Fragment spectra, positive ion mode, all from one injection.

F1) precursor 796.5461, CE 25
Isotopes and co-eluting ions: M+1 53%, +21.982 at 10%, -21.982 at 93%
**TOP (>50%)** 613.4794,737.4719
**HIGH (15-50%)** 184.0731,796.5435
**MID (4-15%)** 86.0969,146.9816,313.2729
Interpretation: Probably PC 34:2;O, C42H80NO9P, as [M+Na]+. Another ion of the same compound would help confirm this. Confidence 0.79. Observed at 5.9 min.
Fragment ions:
86.0969 = C5H12N+
146.9816 = C2H5NaO4P+
737.4719 = C39H71NaO9P+ (C3H9N lost)
796.5435 = precursor

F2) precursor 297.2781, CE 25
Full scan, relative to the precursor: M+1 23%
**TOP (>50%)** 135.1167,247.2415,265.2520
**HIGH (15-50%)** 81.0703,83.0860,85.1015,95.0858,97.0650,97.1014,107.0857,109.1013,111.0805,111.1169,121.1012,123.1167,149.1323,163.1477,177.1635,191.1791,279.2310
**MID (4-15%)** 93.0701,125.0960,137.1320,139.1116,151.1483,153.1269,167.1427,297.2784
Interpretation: Likely formula C19H36O2 ([M+H]+, ion C19H37O2+). Class: Fatty Acyls. Confidence 0.84. Observed at 5.9 min.
Fragment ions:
81.0703 = C6H9+
83.0860 = C6H11+
85.1015 = C6H13+
93.0701 = C7H9+
95.0858 = C7H11+
97.0650 = C6H9O+
97.1014 = C7H13+
107.0857 = C8H11+
109.1013 = C8H13+
111.0805 = C7H11O+
111.1169 = C8H15+
121.1012 = C9H13+
123.1167 = C9H15+
125.0960 = C8H13O+
135.1167 = C10H15+
137.1320 = C10H17+
139.1116 = C9H15O+
149.1323 = C11H17+
151.1483 = C11H19+
153.1269 = C10H17O+
163.1477 = C12H19+
167.1427 = C11H19O+
247.2415 = C18H31+ (CH6O2 lost)
265.2520 = C18H33O+ (CH4O lost)
297.2784 = precursor

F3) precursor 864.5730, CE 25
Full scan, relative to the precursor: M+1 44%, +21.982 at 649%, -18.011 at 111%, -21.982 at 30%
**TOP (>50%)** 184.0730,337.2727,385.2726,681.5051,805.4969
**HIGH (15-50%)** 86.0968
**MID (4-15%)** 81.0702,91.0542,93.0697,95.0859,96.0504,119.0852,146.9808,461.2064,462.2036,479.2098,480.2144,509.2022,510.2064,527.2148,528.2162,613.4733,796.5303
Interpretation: Small ions: 95.0859 C7H11+, 93.0697 C7H9+, 86.0968 C5H12N+, 81.0702 C6H9+. No formula scored well. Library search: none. Observed at 5.9 min.

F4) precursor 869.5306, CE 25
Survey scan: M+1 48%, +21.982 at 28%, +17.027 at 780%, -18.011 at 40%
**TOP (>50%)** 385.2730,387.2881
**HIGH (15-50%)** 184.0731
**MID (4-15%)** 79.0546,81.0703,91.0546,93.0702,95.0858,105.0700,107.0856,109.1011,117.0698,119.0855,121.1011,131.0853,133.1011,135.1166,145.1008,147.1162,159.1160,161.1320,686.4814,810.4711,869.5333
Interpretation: Ion formula probably C50H78O10P+. Confidence 0.68. Observed at 5.9 min.
Fragment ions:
79.0546 = C6H7+
81.0703 = C6H9+
91.0546 = C7H7+
93.0702 = C7H9+
95.0858 = C7H11+
105.0700 = C8H9+
107.0856 = C8H11+
109.1011 = C8H13+
117.0698 = C9H9+
119.0855 = C9H11+
121.1011 = C9H13+
131.0853 = C10H11+
133.1011 = C10H13+
135.1166 = C10H15+
145.1008 = C11H13+
147.1162 = C11H15+
161.1320 = C12H17+
184.0731 = C9H12O4+•
869.5333 = precursor

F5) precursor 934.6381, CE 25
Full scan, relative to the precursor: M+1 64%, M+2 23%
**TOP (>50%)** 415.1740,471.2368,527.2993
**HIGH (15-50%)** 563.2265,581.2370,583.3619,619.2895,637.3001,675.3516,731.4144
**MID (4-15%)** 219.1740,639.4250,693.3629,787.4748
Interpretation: Tentatively CC(C)(C)c1cc(CCC(=O)OCC(CO)(COC(=O)CCc2cc(C(C)(C)C)c(O)c(C(C)(C)C)c2)COC(=O)CCc2cc(C(C)(C)C)c(O)c(C(C)(C)C)c2)cc(C(C)(C)C)c1O (C56H84O10, [M+NH4]+). Confidence 0.70. Observed at 6.0 min.
Ranked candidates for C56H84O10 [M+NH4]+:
CC(C)(C)c1cc(CCC(=O)OCC(CO)(COC(=O)CCc2cc(C(C)(C)C)c(O)c(C(C)(C)C)c2)COC(=O)CCc2cc(C(C)(C)C)c(O)c(C(C)(C)C)c2)cc(C(C)(C)C)c1O: 0.70
something else: 0.30
Fragment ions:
219.1740 = C15H23O+
471.2368 = C27H35O7+
527.2993 = C31H43O7+
581.2370 = C32H37O10+
583.3619 = C35H51O7+
637.3001 = C36H45O10+
639.4250 = C39H59O7+
693.3629 = C40H53O10+

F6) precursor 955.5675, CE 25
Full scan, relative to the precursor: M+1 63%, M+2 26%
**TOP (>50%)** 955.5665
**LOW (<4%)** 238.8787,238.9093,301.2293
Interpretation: Ion formula probably C56H84KO10+. Another ion of the same compound would help confirm this. Observed at 6.0 min.

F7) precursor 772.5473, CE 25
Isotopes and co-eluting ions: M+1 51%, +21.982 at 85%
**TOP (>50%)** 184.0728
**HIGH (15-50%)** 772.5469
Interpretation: Probably PC 34:3;O, C42H78NO9P, as [M+H]+. Confidence 0.87. Observed at 6.0 min.
Fragment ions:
184.0728 = C5H15NO4P+
772.5469 = precursor

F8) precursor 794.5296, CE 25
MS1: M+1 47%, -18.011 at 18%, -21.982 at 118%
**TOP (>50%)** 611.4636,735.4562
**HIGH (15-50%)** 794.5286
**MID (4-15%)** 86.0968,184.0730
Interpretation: Likely formula C42H78NO9P ([M+Na]+, ion C42H78NNaO9P+). Confidence 0.73. Observed at 6.0 min.
Fragment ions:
86.0968 = C5H12N+
735.4562 = C39H69NaO9P+ (C3H9N lost)
794.5286 = precursor

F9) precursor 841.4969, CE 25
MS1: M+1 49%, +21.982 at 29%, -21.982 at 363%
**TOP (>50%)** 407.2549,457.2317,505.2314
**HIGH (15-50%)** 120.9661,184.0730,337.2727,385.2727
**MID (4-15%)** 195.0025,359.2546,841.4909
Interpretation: Ion formula probably C46H75NaO10P+. Observed at 6.0 min.
Fragment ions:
184.0730 = C9H12O4+•
195.0025 = C3H9NaO6P+
337.2727 = C19H38NaO3+
505.2314 = C25H39NaO7P+
841.4909 = precursor

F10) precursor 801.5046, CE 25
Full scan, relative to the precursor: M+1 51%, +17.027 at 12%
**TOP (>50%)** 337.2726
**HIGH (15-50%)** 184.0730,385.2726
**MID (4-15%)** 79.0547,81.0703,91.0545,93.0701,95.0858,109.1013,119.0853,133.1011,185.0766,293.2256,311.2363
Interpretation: Small ions: 109.1013 C8H13+, 95.0858 C7H11+, 93.0701 C7H9+, 81.0703 C6H9+. No formula scored well. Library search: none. Observed at 6.0 min.

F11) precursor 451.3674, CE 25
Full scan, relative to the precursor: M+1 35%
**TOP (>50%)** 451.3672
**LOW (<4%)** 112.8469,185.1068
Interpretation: Ion formula probably C30H47N2O+. Class: Benzene and substituted derivatives. Confidence 0.73. Observed at 6.0 min.
Fragment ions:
185.1068 = C12H13N2+
451.3672 = precursor

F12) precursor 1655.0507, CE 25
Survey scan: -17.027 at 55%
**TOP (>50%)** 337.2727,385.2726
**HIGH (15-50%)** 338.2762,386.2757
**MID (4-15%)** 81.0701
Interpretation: Ion formula probably C92H154NO20P2+. Another ion of the same compound would help confirm this. Observed at 6.0 min.

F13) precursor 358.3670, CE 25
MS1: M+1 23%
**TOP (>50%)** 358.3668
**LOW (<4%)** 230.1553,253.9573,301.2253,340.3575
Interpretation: Ion formula probably C22H48NO2+. Observed at 6.0 min.

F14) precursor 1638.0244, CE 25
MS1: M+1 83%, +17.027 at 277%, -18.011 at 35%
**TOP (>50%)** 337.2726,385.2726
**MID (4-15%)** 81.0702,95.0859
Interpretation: Ion formula probably C92H151O20P2+. Another ion of the same compound would help confirm this. Observed at 6.0 min.

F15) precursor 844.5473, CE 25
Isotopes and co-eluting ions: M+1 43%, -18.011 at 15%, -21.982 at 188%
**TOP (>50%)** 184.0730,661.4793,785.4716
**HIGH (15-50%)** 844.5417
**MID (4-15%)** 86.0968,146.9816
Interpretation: Probably PC 38:6;O, C46H80NO9P, as [M+Na]+. Confidence 0.78. Observed at 6.0 min.
Fragment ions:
86.0968 = C5H12N+
146.9816 = C2H5NaO4P+
785.4716 = C43H71NaO9P+ (C3H9N lost)
844.5417 = precursor

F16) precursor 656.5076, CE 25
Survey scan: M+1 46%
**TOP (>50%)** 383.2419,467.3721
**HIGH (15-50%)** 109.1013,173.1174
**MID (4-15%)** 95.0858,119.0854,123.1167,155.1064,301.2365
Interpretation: Ion formula probably C37H70NO8+. Observed at 6.0 min.
Fragment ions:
95.0858 = C7H11+
109.1013 = C8H13+
119.0854 = C9H11+
123.1167 = C9H15+
155.1064 = C9H15O2+
173.1174 = C9H17O3+
383.2419 = C21H35O6+
467.3721 = C28H51O5+

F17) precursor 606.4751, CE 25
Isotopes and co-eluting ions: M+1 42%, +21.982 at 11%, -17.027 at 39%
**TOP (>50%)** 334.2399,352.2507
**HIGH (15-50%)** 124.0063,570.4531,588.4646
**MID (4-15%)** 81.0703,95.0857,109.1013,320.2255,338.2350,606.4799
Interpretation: Likely formula C33H67NO6S ([M+H]+, ion C33H68NO6S+). Class: Fatty Acyls. Confidence 0.84. Observed at 6.1 min.
Ranked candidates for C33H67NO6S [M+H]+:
CC(C)CCCCCCCCCCCC(O)C(=O)NC(CS(=O)(=O)O)C(O)CCCCCCCCCCCC(C)C (in silico): 0.07
CCCCCCCCCCCCCCC(O)C(=O)NC(CS(=O)(=O)O)C(O)CCCCCCCCCCCCCC: 0.04
something else: 0.89
Fragment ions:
81.0703 = C6H9+
95.0857 = C7H11+
109.1013 = C8H13+
124.0063 = C2H6NO3S+
320.2255 = C16H34NO3S+
352.2507 = C17H38NO4S+
588.4646 = C33H66NO5S+ (H2O lost)
606.4799 = precursor

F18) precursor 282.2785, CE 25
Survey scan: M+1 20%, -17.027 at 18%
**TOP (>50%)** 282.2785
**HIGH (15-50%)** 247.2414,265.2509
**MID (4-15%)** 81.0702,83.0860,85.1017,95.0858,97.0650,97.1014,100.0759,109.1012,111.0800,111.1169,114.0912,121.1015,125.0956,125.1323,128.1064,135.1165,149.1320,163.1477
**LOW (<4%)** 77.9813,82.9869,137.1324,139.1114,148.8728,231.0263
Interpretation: Likely formula C18H35NO ([M+H]+, ion C18H36NO+). Class: Fatty Acyls. Confidence 0.75. Observed at 6.1 min.
Fragment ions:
81.0702 = C6H9+
83.0860 = C6H11+
85.1017 = C6H13+
95.0858 = C7H11+
97.0650 = C6H9O+
97.1014 = C7H13+
100.0759 = C5H10NO+
109.1012 = C8H13+
111.0800 = C7H11O+
111.1169 = C8H15+
114.0912 = C6H12NO+
121.1015 = C9H13+
125.0956 = C8H13O+
125.1323 = C9H17+
128.1064 = C7H14NO+
135.1165 = C10H15+
137.1324 = C10H17+
139.1114 = C9H15O+
149.1320 = C11H17+
247.2414 = C18H31+ (H2O + NH3 lost)
282.2785 = precursor

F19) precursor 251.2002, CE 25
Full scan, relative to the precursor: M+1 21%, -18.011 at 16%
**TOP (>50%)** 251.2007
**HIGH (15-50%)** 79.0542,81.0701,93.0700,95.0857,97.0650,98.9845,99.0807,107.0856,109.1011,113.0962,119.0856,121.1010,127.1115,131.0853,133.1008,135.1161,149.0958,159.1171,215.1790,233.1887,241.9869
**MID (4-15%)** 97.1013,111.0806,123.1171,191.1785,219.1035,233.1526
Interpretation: The ion is C16H27O2+. Confidence 1.00. Observed at 6.1 min.
Fragment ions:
79.0542 = C6H7+
81.0701 = C6H9+
93.0700 = C7H9+
95.0857 = C7H11+
97.0650 = C6H9O+
97.1013 = C7H13+
99.0807 = C6H11O+
107.0856 = C8H11+
109.1011 = C8H13+
111.0806 = C7H11O+
113.0962 = C7H13O+
119.0856 = C9H11+
121.1010 = C9H13+
123.1171 = C9H15+
127.1115 = C8H15O+
131.0853 = C10H11+
133.1008 = C10H13+
135.1161 = C10H15+
149.0958 = C10H13O+
215.1790 = C16H23+ (2 H2O lost)
251.2007 = precursor

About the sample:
Sample origin: Mus musculus
Mass spectrometer: Thermo Q Exactive Plus Orbitrap
Time: 3 h NAC
Method: positive mode, reversed phase C18
Treatment: 24 h fasting then N-acetylcysteine
Genotype: wild type
Material: liver
Sample: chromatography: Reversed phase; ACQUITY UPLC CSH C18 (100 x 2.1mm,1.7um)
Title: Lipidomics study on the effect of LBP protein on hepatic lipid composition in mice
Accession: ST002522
